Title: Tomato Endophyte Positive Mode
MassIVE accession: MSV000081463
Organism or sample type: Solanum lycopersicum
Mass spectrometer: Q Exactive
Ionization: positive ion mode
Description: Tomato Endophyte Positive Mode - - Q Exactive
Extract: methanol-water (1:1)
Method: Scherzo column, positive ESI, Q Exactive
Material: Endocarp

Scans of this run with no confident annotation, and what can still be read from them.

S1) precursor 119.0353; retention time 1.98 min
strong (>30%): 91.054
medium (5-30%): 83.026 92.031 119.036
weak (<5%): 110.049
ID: Ion formula probably C5H3N4+. This ion alone may not settle the call. Some main peaks are unassigned, so the spectrum may be mixed.

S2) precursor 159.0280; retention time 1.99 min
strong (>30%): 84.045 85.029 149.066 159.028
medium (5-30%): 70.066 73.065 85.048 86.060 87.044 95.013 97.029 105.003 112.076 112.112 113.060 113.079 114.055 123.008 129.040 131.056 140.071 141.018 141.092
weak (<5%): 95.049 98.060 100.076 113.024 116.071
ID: Likely inorganic or metal-containing ion. A better scan would help confirm this.

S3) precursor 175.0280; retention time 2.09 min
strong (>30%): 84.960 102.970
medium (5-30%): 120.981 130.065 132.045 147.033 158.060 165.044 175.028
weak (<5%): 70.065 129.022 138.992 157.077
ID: Likely calcium adduct ion: CaC5H11O4+.

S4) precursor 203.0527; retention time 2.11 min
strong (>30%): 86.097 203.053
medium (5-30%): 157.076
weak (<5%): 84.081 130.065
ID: By mass alone: 157.076 C10H9N2+. No formula scored well. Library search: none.

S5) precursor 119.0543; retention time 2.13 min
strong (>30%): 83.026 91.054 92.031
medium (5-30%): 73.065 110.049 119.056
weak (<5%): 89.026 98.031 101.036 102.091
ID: By mass alone: 73.065 C4H9O+. No formula scored well. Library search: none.

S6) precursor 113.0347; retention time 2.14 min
strong (>30%): 70.029 [C3H4NO+ (HNCO lost)] 113.035 [C4H5N2O2+ (precursor)]
medium (5-30%): 96.008 [C4H2NO2+ (NH3 lost)]
weak (<5%): 95.013 95.024 [C4H3N2O+ (H2O lost)]
ID: Likely Uracil, O=c1cc[nH]c(=O)[nH]1 (C4H4N2O2, [M+H]+). Class: Diazines.
Structure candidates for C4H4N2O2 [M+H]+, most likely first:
Uracil, O=c1cc[nH]c(=O)[nH]1: 80%
other: 20%

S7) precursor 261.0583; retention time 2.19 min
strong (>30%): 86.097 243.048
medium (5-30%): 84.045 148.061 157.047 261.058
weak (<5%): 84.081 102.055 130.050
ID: Precursor loses H2O to 243.048. By mass alone: 84.045 C4H6NO+. No formula scored well. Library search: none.

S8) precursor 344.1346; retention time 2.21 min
strong (>30%): 123.044 [C7H7O2+] 136.076 [C8H10NO+] 148.076 [C9H10NO+ (C6H12O7 lost)] 165.055 [C9H9O3+ (C6H13NO5 lost)] 182.082 [C9H12NO3+ (C6H10O5 lost)] 280.118 [C14H18NO5+ (CH2O2 + H2O lost)] 308.112 [C15H18NO6+ (2 H2O lost)] 326.124 [C15H20NO7+ (H2O lost)]
medium (5-30%): 70.066 [C4H8N+] 85.029 [C4H5O2+] 87.032 95.049 [C6H7O+] 97.029 [C5H5O2+] 107.049 [C7H7O+] 112.040 [C5H6NO2+] 119.049 [C8H7O+] 121.065 [C8H9O+] 127.039 [C6H7O3+] 144.066 [C6H10NO3+] 147.044 [C9H7O2+ (C6H15NO6 lost)] 160.076 [C10H10NO+ (C5H12O7 lost)] 161.068 194.081 [C10H12NO3+ (C5H10O5 lost)] 225.968 260.092 [C14H14NO4+ (CH8O4 lost)] 262.108 [C14H16NO4+ (CH6O4 lost)] 298.128 [C14H20NO6+ (CH2O2 lost)]
weak (<5%): 138.055 [C7H8NO2+]
ID: Likely N-Fructosyl tyrosine, O=C(O)C(Cc1ccc(O)cc1)NCC1(O)OC(CO)C(O)C1O or a close isomer (C15H21NO8, [M+H]+). Class: Carboxylic acids and derivatives.
Structure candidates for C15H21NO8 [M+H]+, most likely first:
N-(1-deoxy-fructopyranos-1-yl)-tyrosine betaine, O=C(O)C(Cc1ccc(O)cc1)NCC1(O)OCC(O)C(O)C1O: 18%
N-Fructosyl tyrosine, O=C(O)C(Cc1ccc(O)cc1)NCC1(O)OC(CO)C(O)C1O: 17%
O=C(O)C(Cc1ccc(O)cc1)NCC(=O)C(O)C(O)C(O)CO: 3%
other: 62%

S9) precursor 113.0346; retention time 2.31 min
strong (>30%): 70.029 [C3H4NO+ (HNCO lost)] 113.035 [C4H5N2O2+ (precursor)]
medium (5-30%): 95.013 96.008 [C4H2NO2+ (NH3 lost)]
weak (<5%): 71.050 71.941 72.937 83.049 85.029 90.948 95.024 [C4H3N2O+ (H2O lost)] 95.049
ID: Likely Uracil, O=c1cc[nH]c(=O)[nH]1 (C4H4N2O2, [M+H]+). Class: Diazines.
Structure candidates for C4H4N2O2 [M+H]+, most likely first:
Uracil, O=c1cc[nH]c(=O)[nH]1: 77%
other: 23%

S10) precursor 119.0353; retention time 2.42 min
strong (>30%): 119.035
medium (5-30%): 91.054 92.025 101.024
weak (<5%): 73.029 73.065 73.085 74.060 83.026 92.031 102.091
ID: The ion is C5H3N4+. A better scan would help confirm this.

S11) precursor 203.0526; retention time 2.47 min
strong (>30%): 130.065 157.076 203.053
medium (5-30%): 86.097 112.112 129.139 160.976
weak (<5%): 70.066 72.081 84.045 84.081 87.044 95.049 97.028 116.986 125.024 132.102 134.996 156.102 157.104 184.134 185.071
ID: By mass alone: 157.076 C10H9N2+, 130.065 C9H8N+. Often a marker: 130.065 (indole methylene); isomers are possible. No formula scored well. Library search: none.

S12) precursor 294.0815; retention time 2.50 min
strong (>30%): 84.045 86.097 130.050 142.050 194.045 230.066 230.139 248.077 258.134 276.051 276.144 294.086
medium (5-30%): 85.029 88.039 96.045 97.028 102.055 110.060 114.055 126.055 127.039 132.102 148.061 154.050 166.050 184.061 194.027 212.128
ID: Precursor loses CH2O2 to 248.077, CH2O2 + H2O to 230.066. By mass alone: 154.050 C7H8NO3+, 142.050 C6H8NO3+, 132.102 C6H14NO2+, 130.050 C5H8NO3+, 127.039 C6H7O3+, 126.055 C6H8NO2+, 114.055 C5H8NO2+, 110.060 C6H8NO+, 102.055 C4H8NO2+, 97.028 C5H5O2+, 96.045 C5H6NO+, 88.039 C3H6NO2+, 86.097 C5H12N+, 85.029 C4H5O2+, 84.045 C4H6NO+. Often a marker: 86.097 (leucine or isoleucine immonium), 84.045 (glutamate or glutamine fragment); isomers are possible. No formula scored well. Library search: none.

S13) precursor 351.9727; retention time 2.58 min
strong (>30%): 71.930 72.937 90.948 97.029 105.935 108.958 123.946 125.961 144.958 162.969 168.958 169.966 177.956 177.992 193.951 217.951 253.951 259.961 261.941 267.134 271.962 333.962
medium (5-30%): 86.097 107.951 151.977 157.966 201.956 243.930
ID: Likely inorganic or metal-containing ion.

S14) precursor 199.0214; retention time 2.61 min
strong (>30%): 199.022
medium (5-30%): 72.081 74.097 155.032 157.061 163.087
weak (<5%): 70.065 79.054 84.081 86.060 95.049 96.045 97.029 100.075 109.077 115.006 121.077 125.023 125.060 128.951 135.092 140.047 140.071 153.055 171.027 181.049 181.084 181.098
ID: Precursor loses CO2 to 155.032. By mass alone: 97.029 C5H5O2+. No formula scored well. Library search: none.

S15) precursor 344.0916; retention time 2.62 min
strong (>30%): 344.092 [C13H18N3O6S+ (precursor)]
medium (5-30%): 153.066 [C7H9N2O2+ (C6H9NO4S lost)] 197.038 [C8H9N2O2S+ (C5H9NO4 lost)] 225.070 [C10H13N2O2S+ (C3H5NO4 lost)] 241.065 [C10H13N2O3S+ (C3H5NO3 lost)] 269.059 [C11H13N2O4S+ (C2H5NO2 lost)] 280.075 [C12H14N3O3S+ (CH2O2 + H2O lost)] 326.081 [C13H16N3O5S+ (H2O lost)]
weak (<5%): 70.066 112.022 [C5H6NS+] 137.071 [C7H9N2O+] 148.076 150.055 151.033 [C7H7N2S+ (C6H11NO6 lost)] 165.066 [C8H9N2O2+ (C5H9NO4S lost)] 179.064 191.082 [C10H11N2O2+ (C3H7NO4S lost)] 192.089 215.049 [C8H11N2O3S+ (C5H7NO3 lost)] 223.054 [C10H11N2O2S+ (C3H7NO4 lost)] 287.069 298.085 [C12H16N3O4S+ (CH2O2 lost)]
ID: Ion C13H18N3O6S+, likely [M+H]+ of C13H17N3O6S; structure open.

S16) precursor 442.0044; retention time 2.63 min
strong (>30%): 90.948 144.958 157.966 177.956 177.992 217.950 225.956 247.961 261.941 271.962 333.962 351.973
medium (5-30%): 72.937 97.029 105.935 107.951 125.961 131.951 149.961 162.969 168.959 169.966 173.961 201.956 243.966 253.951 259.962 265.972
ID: Likely inorganic or metal-containing ion.

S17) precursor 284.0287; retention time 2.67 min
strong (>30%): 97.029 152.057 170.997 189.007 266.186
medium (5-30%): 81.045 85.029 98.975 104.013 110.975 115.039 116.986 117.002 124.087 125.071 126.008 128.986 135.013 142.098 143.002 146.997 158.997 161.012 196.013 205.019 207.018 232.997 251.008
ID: By mass alone: 97.029 C5H5O2+, 81.045 C4H5N2+. No formula scored well. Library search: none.

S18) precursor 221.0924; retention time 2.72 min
strong (>30%): 130.065 [C9H8N+ (C2H5NO3 lost)] 158.060 [C10H8NO+ (CH5NO2 lost)] 175.087 [C10H11N2O+ (CH2O2 lost)] 176.071 [C10H10NO2+ (CH3NO lost)] 204.066 [C11H10NO3+ (NH3 lost)]
medium (5-30%): 132.045 [C8H6NO+ (C3H7NO2 lost)] 157.076 [C10H9N2+ (CH2O2 + H2O lost)] 203.082 [C11H11N2O2+ (H2O lost)] 221.093 [C11H13N2O3+ (precursor)]
weak (<5%): 94.065 148.076
ID: Tentatively Oxindolylalanine, NC(CC1C(=O)Nc2ccccc21)C(=O)O (C11H12N2O3, [M+H]+).
Structure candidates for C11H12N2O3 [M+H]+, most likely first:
Oxindolylalanine, NC(CC1C(=O)Nc2ccccc21)C(=O)O: 60%
2-amino-3-(5-hydroxy-1H-indol-4-yl)propanoic acid, NC(Cc1c(O)ccc2[nH]ccc12)C(=O)O: 4%
3-(4-oxo-2,3-dihydro-1H-quinazolin-2-yl)propanoic acid, O=C(O)CCC1NC(=O)c2ccccc2N1: 3%
other: 33%

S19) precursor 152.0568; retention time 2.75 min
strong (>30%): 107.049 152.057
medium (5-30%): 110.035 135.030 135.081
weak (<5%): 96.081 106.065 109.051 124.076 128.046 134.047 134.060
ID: The ion is C5H6N5O+.
